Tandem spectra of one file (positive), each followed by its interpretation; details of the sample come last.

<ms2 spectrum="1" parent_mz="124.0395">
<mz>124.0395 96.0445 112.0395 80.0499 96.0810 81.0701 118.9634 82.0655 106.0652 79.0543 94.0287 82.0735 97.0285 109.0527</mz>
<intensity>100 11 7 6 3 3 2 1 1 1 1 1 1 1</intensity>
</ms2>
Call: Losses from the precursor: CO to 96.0445, CO2 to 80.0499. Likely formula C6H5NO2 ([M+H]+, ion C6H6NO2+). It comes off at 6.4 min.

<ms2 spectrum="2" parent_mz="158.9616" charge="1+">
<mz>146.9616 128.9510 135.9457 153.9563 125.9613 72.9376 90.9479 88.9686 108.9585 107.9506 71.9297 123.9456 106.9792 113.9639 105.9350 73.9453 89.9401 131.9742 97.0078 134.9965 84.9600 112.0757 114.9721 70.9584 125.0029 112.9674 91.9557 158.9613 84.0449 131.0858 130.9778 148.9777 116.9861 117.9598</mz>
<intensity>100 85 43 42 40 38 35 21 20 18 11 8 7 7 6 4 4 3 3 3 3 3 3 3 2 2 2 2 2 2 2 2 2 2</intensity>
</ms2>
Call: Likely inorganic or metal-containing ion. It comes off at 6.4 min.

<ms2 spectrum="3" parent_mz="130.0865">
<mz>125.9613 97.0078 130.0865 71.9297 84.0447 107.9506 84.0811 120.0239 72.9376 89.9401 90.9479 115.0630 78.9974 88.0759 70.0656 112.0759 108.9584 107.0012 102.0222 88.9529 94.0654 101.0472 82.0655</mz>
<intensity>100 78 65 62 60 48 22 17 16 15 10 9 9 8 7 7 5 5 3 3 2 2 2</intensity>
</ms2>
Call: Losses from the precursor: CH2O2 to 84.0811, C2H6O to 84.0447. Likely formula C6H11NO2 ([M+H]+, ion C6H12NO2+). Much of the strong signal is not assigned to this ion. It comes off at 6.4 min.

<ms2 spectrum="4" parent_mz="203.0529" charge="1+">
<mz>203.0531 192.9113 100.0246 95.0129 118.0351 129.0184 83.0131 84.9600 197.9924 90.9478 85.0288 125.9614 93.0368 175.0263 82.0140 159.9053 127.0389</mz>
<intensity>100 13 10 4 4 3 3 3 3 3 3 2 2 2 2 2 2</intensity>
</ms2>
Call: Ion formula probably C6H12NaO6+. This ion alone may not settle the call. It comes off at 6.5 min.

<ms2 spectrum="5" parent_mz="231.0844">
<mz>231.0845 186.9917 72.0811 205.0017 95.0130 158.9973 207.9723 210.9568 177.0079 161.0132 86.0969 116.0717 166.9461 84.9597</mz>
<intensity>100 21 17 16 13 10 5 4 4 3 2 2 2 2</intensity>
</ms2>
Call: Low-mass fragments fit 72.0811 C4H10N+. No confident formula. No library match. It comes off at 6.5 min.

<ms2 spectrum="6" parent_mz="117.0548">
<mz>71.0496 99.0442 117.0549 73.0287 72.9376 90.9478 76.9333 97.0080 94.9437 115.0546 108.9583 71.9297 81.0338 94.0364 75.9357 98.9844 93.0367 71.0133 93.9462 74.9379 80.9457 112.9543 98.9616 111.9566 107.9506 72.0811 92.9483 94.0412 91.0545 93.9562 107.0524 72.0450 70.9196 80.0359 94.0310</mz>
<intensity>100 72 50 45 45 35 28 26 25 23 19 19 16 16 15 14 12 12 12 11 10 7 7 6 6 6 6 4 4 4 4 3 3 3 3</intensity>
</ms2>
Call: Losses from the precursor: H2O to 99.0442, 2 H2O to 81.0338, CH2O2 to 71.0496, C2H6O to 71.0133. Likely formula C5H8O3 ([M+H]+, ion C5H9O3+). It comes off at 6.5 min.

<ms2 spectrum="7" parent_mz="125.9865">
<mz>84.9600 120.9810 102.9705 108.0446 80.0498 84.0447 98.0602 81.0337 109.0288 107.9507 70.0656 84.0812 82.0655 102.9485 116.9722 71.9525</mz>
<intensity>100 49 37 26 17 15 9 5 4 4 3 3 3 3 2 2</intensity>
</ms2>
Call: Probably not a sample metabolite as such: calcium adduct ion, CaC3H4NO2+. It comes off at 6.5 min.

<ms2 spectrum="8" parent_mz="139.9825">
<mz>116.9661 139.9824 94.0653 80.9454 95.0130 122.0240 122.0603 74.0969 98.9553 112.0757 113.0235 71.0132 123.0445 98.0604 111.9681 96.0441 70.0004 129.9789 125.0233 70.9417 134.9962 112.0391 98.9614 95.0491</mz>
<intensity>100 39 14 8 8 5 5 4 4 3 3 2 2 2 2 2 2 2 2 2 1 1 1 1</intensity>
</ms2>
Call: Likely inorganic or metal-containing ion. It comes off at 6.5 min.

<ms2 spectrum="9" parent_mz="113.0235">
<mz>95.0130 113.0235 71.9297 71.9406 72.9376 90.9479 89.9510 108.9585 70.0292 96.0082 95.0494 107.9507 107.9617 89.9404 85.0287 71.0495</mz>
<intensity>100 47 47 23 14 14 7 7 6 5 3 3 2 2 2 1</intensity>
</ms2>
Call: Losses from the precursor: H2O to 95.0130. Tentatively 2-Furoic acid, O=C(O)c1ccco1 or a related isomer (C5H4O3, [M+H]+). Likely class: Furans. It comes off at 6.5 min.
Chance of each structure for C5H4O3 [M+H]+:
2-Furoic acid, O=C(O)c1ccco1: 0.42
3-Furoic acid, O=C(O)c1ccoc1: 0.03
not listed: 0.55

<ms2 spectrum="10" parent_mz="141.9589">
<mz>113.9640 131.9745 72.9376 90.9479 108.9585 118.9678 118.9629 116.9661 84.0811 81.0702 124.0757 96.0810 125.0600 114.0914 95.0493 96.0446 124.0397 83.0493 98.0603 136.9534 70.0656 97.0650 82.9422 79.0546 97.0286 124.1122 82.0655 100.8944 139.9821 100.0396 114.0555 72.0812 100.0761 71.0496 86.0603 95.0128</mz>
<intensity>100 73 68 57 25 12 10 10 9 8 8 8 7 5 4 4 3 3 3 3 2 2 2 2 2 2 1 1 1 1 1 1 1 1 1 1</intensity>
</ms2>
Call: Likely inorganic or metal-containing ion. It comes off at 6.6 min.

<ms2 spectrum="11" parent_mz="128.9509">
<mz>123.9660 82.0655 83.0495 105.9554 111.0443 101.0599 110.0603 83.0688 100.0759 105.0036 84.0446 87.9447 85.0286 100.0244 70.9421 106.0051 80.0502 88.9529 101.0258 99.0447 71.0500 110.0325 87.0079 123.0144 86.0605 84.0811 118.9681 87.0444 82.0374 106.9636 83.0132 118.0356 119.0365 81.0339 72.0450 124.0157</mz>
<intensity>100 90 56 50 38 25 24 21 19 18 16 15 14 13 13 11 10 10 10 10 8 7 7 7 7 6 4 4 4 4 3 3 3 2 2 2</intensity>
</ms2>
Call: No confident formula. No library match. It comes off at 6.6 min.

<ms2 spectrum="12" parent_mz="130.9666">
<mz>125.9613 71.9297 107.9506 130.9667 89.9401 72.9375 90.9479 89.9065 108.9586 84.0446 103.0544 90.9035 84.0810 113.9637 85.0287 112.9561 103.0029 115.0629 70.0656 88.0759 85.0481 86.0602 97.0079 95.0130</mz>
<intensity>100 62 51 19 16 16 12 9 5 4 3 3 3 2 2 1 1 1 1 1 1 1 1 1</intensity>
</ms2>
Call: Likely inorganic or metal-containing ion. It comes off at 6.6 min.

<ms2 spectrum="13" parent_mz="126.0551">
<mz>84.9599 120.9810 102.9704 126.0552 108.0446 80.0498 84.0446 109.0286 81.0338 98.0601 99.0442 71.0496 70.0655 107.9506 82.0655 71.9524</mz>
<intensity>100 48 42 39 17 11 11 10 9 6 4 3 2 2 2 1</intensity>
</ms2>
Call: Losses from the precursor: H2O to 108.0446, C2H2O to 84.0446, CH2O2 to 80.0498. Likely formula C6H7NO2 ([M+H]+, ion C6H8NO2+). Much of the strong signal is not assigned to this ion. It comes off at 6.7 min.

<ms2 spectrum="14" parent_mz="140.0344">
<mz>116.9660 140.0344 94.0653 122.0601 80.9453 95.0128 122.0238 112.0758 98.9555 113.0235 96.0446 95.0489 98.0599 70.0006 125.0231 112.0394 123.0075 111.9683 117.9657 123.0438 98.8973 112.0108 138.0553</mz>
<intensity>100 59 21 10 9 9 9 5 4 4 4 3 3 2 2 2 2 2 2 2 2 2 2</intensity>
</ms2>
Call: Ion formula probably C6H6NO3+. Much of the strong signal is not assigned to this ion. It comes off at 6.7 min.

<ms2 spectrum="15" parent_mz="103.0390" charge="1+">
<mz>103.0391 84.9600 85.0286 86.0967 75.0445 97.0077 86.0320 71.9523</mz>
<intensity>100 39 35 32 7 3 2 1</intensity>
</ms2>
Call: Losses from the precursor: H2O to 85.0286, CO to 75.0445. Low-mass fragments fit 85.0286 C4H5O2+, 75.0445 C3H7O2+. No confident formula. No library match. It comes off at 6.7 min.

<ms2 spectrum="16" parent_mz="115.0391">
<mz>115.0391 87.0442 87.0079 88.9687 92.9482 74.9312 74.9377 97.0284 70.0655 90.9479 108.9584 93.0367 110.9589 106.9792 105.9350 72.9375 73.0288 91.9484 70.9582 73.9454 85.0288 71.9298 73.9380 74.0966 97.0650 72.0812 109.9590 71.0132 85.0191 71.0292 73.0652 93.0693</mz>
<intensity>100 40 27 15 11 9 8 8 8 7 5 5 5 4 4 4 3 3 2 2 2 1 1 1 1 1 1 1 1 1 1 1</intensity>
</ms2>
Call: Losses from the precursor: H2O to 97.0284, CO to 87.0442, C2H4 to 87.0079. Low-mass fragments fit 87.0442 C4H7O2+, 87.0079 C3H3O3+, 73.0288 C3H5O2+. No confident formula. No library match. It comes off at 6.7 min.

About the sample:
Sample origin: Solanum lycopersicum
Mass spectrometer: Q Exactive
Material: Surface
Method: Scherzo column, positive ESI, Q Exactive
Extract: moist swab (50% ethanol)
Project: Tomato Endophyte Positive Mode
